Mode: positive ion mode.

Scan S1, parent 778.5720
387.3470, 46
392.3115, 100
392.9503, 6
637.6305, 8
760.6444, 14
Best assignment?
Ion formula C45H81NO7P+; adduct and structure open. A better scan would help confirm this. tR 2952 s.

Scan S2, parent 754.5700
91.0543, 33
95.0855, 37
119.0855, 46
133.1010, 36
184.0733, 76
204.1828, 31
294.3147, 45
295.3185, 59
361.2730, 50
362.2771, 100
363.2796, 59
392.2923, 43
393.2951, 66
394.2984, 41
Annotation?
Tentative composition C43H81NO7P+. A better scan would help confirm this. tR 2918 s.
Annotated peaks: 361.2730 C23H37O3+; 294.3147 C20H40N+; 184.0733 C5H15NO4P+; 133.1010 C10H13+; 119.0855 C9H11+; 95.0855 C7H11+; 91.0543 C7H7+

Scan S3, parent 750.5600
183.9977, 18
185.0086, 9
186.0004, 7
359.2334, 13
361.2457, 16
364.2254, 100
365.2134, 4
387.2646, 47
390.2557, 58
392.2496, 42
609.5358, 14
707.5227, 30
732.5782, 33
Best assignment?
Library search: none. Candidate ion formulas, none certain: C40H81NO9P+ 0.30. tR 2910 s.

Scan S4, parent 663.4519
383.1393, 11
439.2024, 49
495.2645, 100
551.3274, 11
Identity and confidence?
Likely Tris(2,4-di-tert-butylphenyl)phosphate, CC(C)(C)c1ccc(OP(=O)(Oc2ccc(C(C)(C)C)cc2C(C)(C)C)Oc2ccc(C(C)(C)C)cc2C(C)(C)C)c(C(C)(C)C)c1 or a close isomer (C42H63O4P, [M+H]+). Likely class: Organic phosphoric acids and derivatives. tR 2933 s.
Chance of each structure for C42H63O4P [M+H]+: Tris(2,4-di-tert-butylphenyl)phosphate, CC(C)(C)c1ccc(OP(=O)(Oc2ccc(C(C)(C)C)cc2C(C)(C)C)Oc2ccc(C(C)(C)C)cc2C(C)(C)C)c(C(C)(C)C)c1: 43%; tris(3,5-ditert-butylphenyl) phosphate, CC(C)(C)c1cc(OP(=O)(Oc2cc(C(C)(C)C)cc(C(C)(C)C)c2)Oc2cc(C(C)(C)C)cc(C(C)(C)C)c2)cc(C(C)(C)C)c1: 3%; not listed: 54%
Annotated peaks: 551.3274 C34H48O4P+; 495.2645 C30H40O4P+; 439.2024 C26H32O4P+; 383.1393 C22H24O4P+

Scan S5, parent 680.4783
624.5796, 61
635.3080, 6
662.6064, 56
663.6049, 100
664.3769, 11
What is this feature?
Tentative composition C42H67NO4P+. Another ion of the same compound would help confirm this. Much of the strong signal is not assigned to this ion. tR 2875 s.

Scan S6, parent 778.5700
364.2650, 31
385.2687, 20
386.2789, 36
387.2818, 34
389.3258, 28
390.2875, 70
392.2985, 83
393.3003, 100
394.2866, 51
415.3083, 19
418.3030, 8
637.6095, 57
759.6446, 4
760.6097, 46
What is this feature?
Tentative composition C45H81NO7P+. A better scan would help confirm this. tR 2889 s.

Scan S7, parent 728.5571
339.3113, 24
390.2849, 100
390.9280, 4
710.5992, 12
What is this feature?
Tentative composition C41H79NO7P+. tR 2878 s.

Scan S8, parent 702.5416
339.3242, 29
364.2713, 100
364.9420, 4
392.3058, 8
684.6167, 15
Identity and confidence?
Tentative composition C39H77NO7P+. A better scan would help confirm this. tR 2934 s.

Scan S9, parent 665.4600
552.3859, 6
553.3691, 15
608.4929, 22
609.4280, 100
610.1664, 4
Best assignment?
Tentative composition C42H64O4P+. The selected precursor is its M+2 isotope peak. tR 2885 s.

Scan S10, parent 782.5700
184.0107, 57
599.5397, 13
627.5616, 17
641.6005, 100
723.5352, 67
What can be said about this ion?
Tentative composition C44H81NO8P+. A better scan would help confirm this. tR 2925 s.
Annotated peaks: 723.5352 C42H76O7P+; 599.5397 C40H71O3+

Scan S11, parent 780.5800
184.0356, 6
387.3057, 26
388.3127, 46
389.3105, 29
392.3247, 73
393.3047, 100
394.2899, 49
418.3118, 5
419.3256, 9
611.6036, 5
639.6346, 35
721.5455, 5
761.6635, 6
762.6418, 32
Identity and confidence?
Tentative composition C45H81NO7P+. The selected precursor is its M+2 isotope peak. tR 2943 s.

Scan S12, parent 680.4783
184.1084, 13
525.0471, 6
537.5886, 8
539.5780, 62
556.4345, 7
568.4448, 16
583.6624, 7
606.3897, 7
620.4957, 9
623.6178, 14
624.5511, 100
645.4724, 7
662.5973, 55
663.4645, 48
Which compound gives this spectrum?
Tentative composition C42H67NO4P+. Another ion of the same compound would help confirm this. Much of the strong signal is not assigned to this ion. tR 2938 s.

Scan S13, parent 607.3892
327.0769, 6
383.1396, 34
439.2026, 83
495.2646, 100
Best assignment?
C38H56O4P+; most likely C38H55O4P as [M+H]+. No structure assigned. tR 2886 s.
Chance of each structure for C38H55O4P [M+H]+: CC(C)(C)c1ccc(OP(=O)(Oc2ccc(C(C)(C)C)cc2C(C)(C)C)Oc2ccc(C(C)(C)C)cc2C(C)(C)C)cc1 (in silico): 16%; (2-tert-butylphenyl) bis(2,4-ditert-butylphenyl) phosphate, CC(C)(C)c1ccc(OP(=O)(Oc2ccccc2C(C)(C)C)Oc2ccc(C(C)(C)C)cc2C(C)(C)C)c(C(C)(C)C)c1: 4%; not listed: 80%
Annotated peaks: 495.2646 C30H40O4P+; 439.2026 C26H32O4P+; 383.1396 C22H24O4P+; 327.0769 C18H16O4P+

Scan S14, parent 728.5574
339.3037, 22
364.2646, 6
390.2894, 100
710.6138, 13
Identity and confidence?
Probably PE 36:1, C41H80NO8P, as [M+H-H2O]+. tR 2936 s.
Annotated peaks: 364.2646 C25H34NO+; 339.3037 C25H39+

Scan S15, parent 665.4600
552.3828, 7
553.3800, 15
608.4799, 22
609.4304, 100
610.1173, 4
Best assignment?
Tentative composition C42H64O4P+. The selected precursor is its M+2 isotope peak. tR 2954 s.

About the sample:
Species: Homo sapiens
Instrument: LTQ Orbitrap Velos
Study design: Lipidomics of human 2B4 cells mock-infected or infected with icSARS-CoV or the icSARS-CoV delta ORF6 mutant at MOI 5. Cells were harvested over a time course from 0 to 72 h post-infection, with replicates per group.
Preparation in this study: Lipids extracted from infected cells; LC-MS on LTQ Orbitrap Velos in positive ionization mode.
Material: cells
Method: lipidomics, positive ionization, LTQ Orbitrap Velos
Strain: 2B4
Treatment: icSARS-CoV delta ORF6 mutant infection
Dose: MOI 5
Time: 48 h post-infection
Study: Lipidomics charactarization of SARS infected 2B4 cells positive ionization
Tags: proteomics
